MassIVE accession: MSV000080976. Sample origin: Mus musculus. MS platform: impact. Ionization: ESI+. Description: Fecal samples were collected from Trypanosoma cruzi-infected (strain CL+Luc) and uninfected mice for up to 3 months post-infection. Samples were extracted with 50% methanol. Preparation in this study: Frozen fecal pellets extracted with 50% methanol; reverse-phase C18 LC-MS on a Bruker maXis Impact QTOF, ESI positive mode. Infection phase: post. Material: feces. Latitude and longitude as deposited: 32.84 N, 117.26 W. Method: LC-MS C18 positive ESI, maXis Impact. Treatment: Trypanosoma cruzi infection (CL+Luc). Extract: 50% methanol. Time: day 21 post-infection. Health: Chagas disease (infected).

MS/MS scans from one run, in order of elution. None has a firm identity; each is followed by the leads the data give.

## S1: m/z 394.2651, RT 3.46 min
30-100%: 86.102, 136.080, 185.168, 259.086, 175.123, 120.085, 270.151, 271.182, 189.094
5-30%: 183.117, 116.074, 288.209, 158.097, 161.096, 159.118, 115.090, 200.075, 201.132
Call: Low-mass fragments fit 159.118 C12H15+, 158.097 C11H12N+.

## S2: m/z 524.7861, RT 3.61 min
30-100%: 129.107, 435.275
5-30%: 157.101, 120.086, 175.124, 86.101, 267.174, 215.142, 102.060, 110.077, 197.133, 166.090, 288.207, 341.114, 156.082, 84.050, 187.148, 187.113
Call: Low-mass fragments fit 156.082 C11H10N+.

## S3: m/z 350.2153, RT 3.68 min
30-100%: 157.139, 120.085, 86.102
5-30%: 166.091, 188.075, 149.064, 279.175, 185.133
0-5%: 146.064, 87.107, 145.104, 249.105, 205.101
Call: Best ion formula, uncertain: C20H32NO2S+. A better scan would help confirm this. Much of the strong signal is not assigned to this ion.

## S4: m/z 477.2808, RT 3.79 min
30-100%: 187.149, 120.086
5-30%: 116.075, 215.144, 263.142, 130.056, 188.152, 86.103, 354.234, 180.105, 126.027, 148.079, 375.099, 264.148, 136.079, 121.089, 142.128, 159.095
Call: Tentative formulas, best first: C26H41N2O4S+, score 0.11.

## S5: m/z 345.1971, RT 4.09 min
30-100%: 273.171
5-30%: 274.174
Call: Tentative formulas, best first: C15H29N4O3S+, score 0.10.

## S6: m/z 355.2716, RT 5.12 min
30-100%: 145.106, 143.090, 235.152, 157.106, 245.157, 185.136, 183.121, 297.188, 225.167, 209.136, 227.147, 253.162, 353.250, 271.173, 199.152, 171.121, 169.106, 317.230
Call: Tentative formulas, best first: C21H39O2S+, score 0.21.

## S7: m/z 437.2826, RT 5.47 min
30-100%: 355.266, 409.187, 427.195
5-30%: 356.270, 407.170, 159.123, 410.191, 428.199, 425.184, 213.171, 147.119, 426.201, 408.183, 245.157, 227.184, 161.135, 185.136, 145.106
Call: Best ion formula, uncertain: C27H42KO2+. This ion alone may not settle the call.

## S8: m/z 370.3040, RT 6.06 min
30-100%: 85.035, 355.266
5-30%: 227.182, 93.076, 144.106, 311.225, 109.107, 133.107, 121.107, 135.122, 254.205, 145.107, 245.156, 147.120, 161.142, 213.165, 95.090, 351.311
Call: Low-mass fragments fit 161.142 C6H17N4O+.

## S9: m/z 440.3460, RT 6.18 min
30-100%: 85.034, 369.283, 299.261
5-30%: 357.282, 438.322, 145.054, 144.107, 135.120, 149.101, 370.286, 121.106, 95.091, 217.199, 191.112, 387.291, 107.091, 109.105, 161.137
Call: Unknown.

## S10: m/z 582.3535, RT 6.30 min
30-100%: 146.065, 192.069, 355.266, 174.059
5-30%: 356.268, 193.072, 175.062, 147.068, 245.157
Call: Best ion formula, uncertain: C30H50N3O6S+. The selected precursor is its M+2 isotope peak. Confidence 0.56.

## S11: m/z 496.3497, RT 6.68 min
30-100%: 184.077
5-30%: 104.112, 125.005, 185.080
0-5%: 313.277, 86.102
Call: Tentative formulas, best first: C24H50NO9+, score 0.27.

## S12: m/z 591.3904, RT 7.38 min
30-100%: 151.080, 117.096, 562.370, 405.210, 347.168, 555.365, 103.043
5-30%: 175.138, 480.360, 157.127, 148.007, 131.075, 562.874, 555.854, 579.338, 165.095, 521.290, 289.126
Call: Ion formula C34H55O8+; adduct and structure open. A better scan would help confirm this.

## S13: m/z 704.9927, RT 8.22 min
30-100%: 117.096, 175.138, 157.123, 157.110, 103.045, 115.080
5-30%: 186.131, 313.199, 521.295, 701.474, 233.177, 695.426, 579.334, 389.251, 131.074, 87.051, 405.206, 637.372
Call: Tentative formulas, best first: C19H22BrF3KN4O14+, score 0.50.

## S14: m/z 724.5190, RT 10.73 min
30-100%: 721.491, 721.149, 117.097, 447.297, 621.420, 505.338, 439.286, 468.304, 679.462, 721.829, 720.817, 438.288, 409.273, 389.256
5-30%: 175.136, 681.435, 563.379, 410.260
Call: Precursor loses C2H7N to 679.462.

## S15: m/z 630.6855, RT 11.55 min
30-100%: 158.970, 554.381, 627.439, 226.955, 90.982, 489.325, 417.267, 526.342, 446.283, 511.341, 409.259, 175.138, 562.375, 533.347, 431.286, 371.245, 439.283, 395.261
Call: Likely inorganic or metal-containing ion. A better scan would help confirm this. Confidence 0.50.

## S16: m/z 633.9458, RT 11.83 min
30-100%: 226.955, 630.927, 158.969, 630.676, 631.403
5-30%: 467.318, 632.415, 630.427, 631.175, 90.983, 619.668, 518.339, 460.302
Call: Likely inorganic or metal-containing ion. Confidence 0.80.

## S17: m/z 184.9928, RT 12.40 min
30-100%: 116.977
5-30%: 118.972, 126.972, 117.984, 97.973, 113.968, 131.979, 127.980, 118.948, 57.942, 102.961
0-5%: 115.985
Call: Likely inorganic or metal-containing ion. Confidence 0.80.

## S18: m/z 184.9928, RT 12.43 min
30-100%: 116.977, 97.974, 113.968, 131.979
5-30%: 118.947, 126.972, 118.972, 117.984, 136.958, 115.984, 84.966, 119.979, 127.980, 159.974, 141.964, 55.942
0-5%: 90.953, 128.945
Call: Likely inorganic or metal-containing ion. Confidence 0.80.
